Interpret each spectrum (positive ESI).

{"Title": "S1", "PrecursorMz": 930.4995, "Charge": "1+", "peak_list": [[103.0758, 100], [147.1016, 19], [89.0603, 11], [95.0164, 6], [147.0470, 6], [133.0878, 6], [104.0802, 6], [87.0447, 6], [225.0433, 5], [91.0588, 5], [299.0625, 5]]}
By mass alone: 89.0603 C4H9O2+, 87.0447 C4H7O2+. RT 637 s.

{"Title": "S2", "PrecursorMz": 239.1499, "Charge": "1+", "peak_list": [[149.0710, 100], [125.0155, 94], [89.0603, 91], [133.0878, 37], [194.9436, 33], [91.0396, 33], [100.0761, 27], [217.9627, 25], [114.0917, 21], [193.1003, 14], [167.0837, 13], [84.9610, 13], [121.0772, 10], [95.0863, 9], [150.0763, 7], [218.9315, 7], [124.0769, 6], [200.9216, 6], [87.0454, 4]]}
Ion formula C10H23O6+; adduct and structure open. Possibly formed in the source. Much of the strong signal is not assigned to this ion. RT 104 s.

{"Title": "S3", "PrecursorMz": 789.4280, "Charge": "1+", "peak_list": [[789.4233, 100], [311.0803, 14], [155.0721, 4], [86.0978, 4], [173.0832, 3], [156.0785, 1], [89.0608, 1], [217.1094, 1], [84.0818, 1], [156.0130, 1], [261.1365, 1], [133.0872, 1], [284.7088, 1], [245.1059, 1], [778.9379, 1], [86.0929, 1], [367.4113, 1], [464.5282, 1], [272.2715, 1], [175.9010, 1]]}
By mass alone: 89.0608 C4H9O2+, 86.0978 C5H12N+, 84.0818 C5H10N+. RT 204 s.

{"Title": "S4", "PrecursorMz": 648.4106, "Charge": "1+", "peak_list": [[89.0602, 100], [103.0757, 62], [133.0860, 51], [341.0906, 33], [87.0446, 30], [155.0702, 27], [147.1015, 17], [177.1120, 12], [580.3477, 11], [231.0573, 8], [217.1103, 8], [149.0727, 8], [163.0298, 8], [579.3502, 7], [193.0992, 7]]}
Losses from the precursor: C5H8 to 580.3477. By mass alone: 89.0602 C4H9O2+, 87.0446 C4H7O2+. RT 214 s.

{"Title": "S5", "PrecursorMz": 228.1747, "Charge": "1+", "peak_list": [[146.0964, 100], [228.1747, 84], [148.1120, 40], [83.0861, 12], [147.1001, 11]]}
C16H22N+; most likely C16H21N as [M+H]+. No structure assigned. RT 173 s.
Assigned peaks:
- 83.0861: C6H11+
- 146.0964: C10H12N+ loss of C6H10
- 148.1120: C10H14N+ loss of C6H8
- 228.1747: precursor

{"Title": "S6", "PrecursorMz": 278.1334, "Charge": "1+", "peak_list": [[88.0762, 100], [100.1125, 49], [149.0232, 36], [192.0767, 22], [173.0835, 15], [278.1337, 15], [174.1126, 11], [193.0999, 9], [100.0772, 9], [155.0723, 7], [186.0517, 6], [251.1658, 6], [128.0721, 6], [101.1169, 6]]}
By mass alone: 100.1125 C6H14N+, 88.0762 C4H10NO+. RT 53 s.

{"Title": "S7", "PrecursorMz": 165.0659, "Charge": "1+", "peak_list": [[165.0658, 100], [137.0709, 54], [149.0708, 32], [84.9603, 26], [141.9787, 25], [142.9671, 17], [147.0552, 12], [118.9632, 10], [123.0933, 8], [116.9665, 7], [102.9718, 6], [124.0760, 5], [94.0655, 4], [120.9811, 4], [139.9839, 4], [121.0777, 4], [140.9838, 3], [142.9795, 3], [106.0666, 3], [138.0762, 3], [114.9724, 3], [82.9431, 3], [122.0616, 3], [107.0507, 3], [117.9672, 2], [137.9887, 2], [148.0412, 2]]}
Tentative composition C8H9N2O2+. RT 76 s.

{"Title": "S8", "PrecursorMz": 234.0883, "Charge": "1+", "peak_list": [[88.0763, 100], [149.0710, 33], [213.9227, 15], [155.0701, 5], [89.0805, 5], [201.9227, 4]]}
By mass alone: 88.0763 C4H10NO+. Ranked ion formulas (unconfirmed): C11H12N3O3+, score 0.71. Top candidate: [M+H]+ of C11H11N3O3. RT 58 s.

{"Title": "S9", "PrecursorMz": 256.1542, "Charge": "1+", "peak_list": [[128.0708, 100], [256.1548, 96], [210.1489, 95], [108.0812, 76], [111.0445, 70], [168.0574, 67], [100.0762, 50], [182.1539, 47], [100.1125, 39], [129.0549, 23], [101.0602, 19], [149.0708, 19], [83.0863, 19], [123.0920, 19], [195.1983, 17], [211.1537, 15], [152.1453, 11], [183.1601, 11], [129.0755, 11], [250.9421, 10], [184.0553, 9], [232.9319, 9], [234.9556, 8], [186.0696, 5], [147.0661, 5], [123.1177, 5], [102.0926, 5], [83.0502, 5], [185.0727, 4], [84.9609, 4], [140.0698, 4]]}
C13H22NO4+; most likely C13H21NO4 as [M+H]+. No structure assigned. RT 155 s.
Assigned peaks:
- 83.0502: C5H7O+
- 83.0863: C6H11+
- 100.0762: C5H10NO+
- 100.1125: C6H14N+
- 101.0602: C5H9O2+
- 102.0926: C5H12NO+
- 108.0812: C7H10N+
- 111.0445: C6H7O2+
- 123.1177: C9H15+
- 128.0708: C6H10NO2+
- 129.0549: C6H9O3+
- 140.0698: C7H10NO2+
- 147.0661: C6H11O4+
- 152.1453: C10H18N+
- 182.1539: C11H20NO+ loss of C2H2O3
- 210.1489: C12H20NO2+ loss of CH2O2
- 256.1548: precursor

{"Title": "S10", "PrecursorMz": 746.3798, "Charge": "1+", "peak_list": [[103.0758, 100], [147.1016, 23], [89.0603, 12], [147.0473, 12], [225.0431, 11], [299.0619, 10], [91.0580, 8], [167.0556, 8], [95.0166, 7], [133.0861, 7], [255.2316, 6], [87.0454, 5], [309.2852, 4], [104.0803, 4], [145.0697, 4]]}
By mass alone: 89.0603 C4H9O2+. Ranked ion formulas (unconfirmed): C36H60NO13S+, score 0.12. RT 636 s.

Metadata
Species: Homo sapiens
Mass spectrometer: Q Exactive
Study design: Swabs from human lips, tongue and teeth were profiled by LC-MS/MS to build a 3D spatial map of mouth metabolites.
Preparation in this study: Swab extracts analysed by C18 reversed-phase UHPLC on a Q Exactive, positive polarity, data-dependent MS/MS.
Material: mouth swab
Method: C18 RP-UHPLC, Q Exactive, positive mode
Title: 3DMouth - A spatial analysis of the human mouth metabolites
